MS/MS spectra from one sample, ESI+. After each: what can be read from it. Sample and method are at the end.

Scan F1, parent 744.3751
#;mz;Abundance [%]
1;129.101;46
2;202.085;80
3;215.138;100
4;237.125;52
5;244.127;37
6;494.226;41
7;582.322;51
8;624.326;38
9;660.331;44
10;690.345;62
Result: Neutral losses: 3 H2O to 690.345, C6H10O5 to 582.322. Observed at 0.9 min.

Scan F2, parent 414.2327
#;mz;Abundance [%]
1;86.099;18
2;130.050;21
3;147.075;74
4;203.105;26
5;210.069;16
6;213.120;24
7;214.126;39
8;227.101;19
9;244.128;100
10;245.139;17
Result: Fragments with one fitting formula: 147.075 C5H11N2O3+. Observed at 1.1 min.

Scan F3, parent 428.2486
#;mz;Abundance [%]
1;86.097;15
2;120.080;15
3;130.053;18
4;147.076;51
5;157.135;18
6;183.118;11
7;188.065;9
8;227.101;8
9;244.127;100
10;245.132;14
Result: Ion C19H34N5O6+, likely [M+H]+ of C19H33N5O6; structure open. Likely class: Polypeptides. A better scan would help confirm this. Observed at 1.1 min.
Chance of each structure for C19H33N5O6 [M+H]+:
  CC(C)CC(NC(=O)C(C)N)C(=O)N1CCCC1C(=O)NC(CCC(N)=O)C(=O)O (in silico), p=11%
  CCC(C)C(NC(=O)C(C)N)C(=O)N1CCCC1C(=O)NC(CCC(N)=O)C(=O)O (in silico), p=6%
  other, p=83%
Peaks:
  m/z 188.065 C6H10N3O4+
  m/z 183.118 C14H15+
  m/z 157.135 C8H17N2O+
  m/z 147.076 C5H11N2O3+
  m/z 120.080 C8H10N+
  m/z 86.097 C5H12N+

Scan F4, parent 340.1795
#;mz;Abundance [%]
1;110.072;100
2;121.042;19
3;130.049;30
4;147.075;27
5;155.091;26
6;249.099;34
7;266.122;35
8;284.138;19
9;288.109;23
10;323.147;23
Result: Fragments with one fitting formula: 147.075 C5H11N2O3+. Observed at 1.1 min.

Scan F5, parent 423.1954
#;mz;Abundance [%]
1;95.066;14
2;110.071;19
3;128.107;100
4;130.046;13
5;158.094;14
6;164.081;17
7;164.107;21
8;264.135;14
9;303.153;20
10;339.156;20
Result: Unassigned. Observed at 1.1 min.

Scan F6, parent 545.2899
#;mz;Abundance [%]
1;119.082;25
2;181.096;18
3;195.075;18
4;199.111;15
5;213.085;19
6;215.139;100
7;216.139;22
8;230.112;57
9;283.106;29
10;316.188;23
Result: Ion C23H41N6O9+, likely [M+H]+ of C23H40N6O9; structure open. A better scan would help confirm this. Observed at 1.2 min.
Chance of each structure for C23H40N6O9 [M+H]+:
  CC(C)C(NC(=O)C1CCCN1C(=O)C(NC(=O)C(CCC(N)=O)NC(=O)C(N)C(C)O)C(C)O)C(=O)O (in silico), p=15%
  other, p=85%
Peaks:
  m/z 316.188 C14H26N3O5+
  m/z 216.139 C14H18NO+
  m/z 215.139 C10H19N2O3+
  m/z 213.085 C4H13N4O6+
  m/z 119.082 C4H11N2O2+

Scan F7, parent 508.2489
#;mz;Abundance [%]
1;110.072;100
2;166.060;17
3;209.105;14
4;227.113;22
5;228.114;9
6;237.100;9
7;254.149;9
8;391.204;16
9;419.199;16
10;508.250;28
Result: Tentative composition C22H34N7O7+. A better scan would help confirm this. Observed at 1.2 min.
Chance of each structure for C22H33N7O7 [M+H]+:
  CCC(C)C(NC(=O)CNC(=O)C1CCC(=O)N1)C(=O)NC(Cc1cnc[nH]1)C(=O)NC(C)C(=O)O (in silico), p=11%
  other, p=89%
Peaks:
  m/z 508.250 precursor
  m/z 391.204 C19H27N4O5+ (C3H7N3O2 lost)
  m/z 110.072 C5H8N3+

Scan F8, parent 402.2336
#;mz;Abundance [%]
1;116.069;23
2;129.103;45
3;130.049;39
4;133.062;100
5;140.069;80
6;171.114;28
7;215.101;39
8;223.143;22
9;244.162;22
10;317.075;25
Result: Ion C17H32N5O6+, likely [M+H]+ of C17H31N5O6; structure open. A better scan would help confirm this. Observed at 1.2 min.
Peaks:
  m/z 171.114 C8H15N2O2+
  m/z 133.062 C4H9N2O3+
  m/z 129.103 C6H13N2O+

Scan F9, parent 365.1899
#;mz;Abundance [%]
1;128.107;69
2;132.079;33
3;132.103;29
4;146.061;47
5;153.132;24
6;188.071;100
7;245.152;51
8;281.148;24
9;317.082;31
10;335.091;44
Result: No confident match or formula. Observed at 1.3 min.

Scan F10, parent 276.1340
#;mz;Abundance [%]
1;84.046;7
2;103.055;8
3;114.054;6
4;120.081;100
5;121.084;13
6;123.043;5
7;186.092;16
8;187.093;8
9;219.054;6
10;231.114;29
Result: [M+H]+ of C14H17N3O3; a weak lead is Cyclo(S-Phe-S-Gln), NC(=O)CCC1NC(=O)C(Cc2ccccc2)NC1=O or something close to it. Likely class: Carboxylic acids and derivatives. Observed at 1.3 min.
Chance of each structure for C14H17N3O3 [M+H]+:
  Cyclo(S-Phe-S-Gln), NC(=O)CCC1NC(=O)C(Cc2ccccc2)NC1=O, p=61%
  other, p=39%
Peaks:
  m/z 231.114 C13H15N2O2+ (CH3NO lost)
  m/z 186.092 C12H12NO+ (C2H6N2O2 lost)
  m/z 120.081 C8H10N+ (C6H8N2O3 lost)
  m/z 114.054 C5H8NO2+ (C9H10N2O lost)
  m/z 103.055 C8H7+ (C6H11N3O3 lost)
  m/z 84.046 C4H6NO+ (C10H12N2O2 lost)

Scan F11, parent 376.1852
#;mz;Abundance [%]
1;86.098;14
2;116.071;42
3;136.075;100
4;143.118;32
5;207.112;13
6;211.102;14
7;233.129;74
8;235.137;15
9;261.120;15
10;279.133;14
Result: [M+H]+ of C19H25N3O5; a weak lead is Pro-Tyr-Pro, O=C(NC(Cc1ccc(O)cc1)C(=O)N1CCCC1C(=O)O)C1CCCN1 or something close to it. A better scan would help confirm this. Observed at 1.3 min.
Chance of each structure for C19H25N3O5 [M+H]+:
  Pro-Tyr-Pro, O=C(NC(Cc1ccc(O)cc1)C(=O)N1CCCC1C(=O)O)C1CCCN1, p=39%
  Tyr-Pro-Pro, NC(Cc1ccc(O)cc1)C(=O)N1CCCC1C(=O)N1CCCC1C(=O)O, p=3%
  other, p=58%
Peaks:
  m/z 279.133 C14H19N2O4+ (C5H7NO lost)
  m/z 233.129 C13H17N2O2+ (C6H9NO3 lost)
  m/z 207.112 C11H15N2O2+ (C8H11NO3 lost)
  m/z 143.118 C7H15N2O+
  m/z 136.075 C8H10NO+
  m/z 116.071 C5H10NO2+
  m/z 86.098 C5H12N+

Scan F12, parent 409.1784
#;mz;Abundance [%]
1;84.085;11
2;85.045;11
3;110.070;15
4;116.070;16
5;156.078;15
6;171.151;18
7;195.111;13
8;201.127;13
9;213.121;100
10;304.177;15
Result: Fragments with one fitting formula: 116.070 C5H10NO2+. Observed at 1.4 min.

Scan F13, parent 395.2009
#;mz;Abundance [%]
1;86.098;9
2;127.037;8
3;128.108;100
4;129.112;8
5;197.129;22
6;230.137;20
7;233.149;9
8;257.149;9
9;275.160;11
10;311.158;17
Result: Tentative composition C20H31N2O4S+. Observed at 1.5 min.
Chance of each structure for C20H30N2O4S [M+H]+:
  CCOC(=O)c1c(NC(=O)CCN2CC(C)OC(C)C2)sc2c1CCCC2, p=38%
  CCOC(=O)c1c(NC(=O)CN2CC(C)OC(C)C2)sc2c1CCC(C)C2, p=18%
  other, p=44%
Peaks:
  m/z 311.158 C19H23N2S+ (CH8O4 lost)
  m/z 275.160 C16H23N2S+ (C4H8O4 lost)
  m/z 257.149 C12H21N2O4+ (C8H10S lost)
  m/z 233.149 C10H21N2O4+ (C10H10S lost)
  m/z 230.137 C11H20NO4+ (C9H11NS lost)
  m/z 197.129 C10H17N2O2+ (C10H14O2S lost)
  m/z 128.108 C7H14NO+
  m/z 86.098 C5H12N+

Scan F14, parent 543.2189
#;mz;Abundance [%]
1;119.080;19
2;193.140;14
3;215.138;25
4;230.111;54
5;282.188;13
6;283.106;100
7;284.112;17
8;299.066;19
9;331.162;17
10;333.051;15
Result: Ion formula C28H32N4NaO6+; adduct and structure open. A better scan would help confirm this. Observed at 1.6 min.
Peaks:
  m/z 282.188 C19H24NO+
  m/z 230.111 C7H17N3NaO4+
  m/z 119.080 C4H11N2O2+

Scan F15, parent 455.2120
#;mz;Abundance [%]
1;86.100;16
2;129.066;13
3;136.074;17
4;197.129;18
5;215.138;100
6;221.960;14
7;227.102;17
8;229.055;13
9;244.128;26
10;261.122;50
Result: Ion C20H31N4O8+, likely [M+H]+ of C20H30N4O8; structure open. A better scan would help confirm this. Observed at 1.6 min.
Chance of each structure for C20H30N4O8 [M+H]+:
  CC(C)C(NC(=O)C1CCCN1C(=O)C(CCC(=O)O)NC(=O)C1CCC(=O)N1)C(=O)O (in silico), p=11%
  other, p=89%
Peaks:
  m/z 244.128 C10H18N3O4+
  m/z 215.138 C10H19N2O3+
  m/z 197.129 C10H17N2O2+
  m/z 129.066 C5H9N2O2+

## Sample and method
MS platform: maxis
Preparation in this study: Untargeted reversed-phase C18 HRLC-MS/MS on a Bruker maxis instrument.
Run details: run type: medium control; medium: RPMI
Project: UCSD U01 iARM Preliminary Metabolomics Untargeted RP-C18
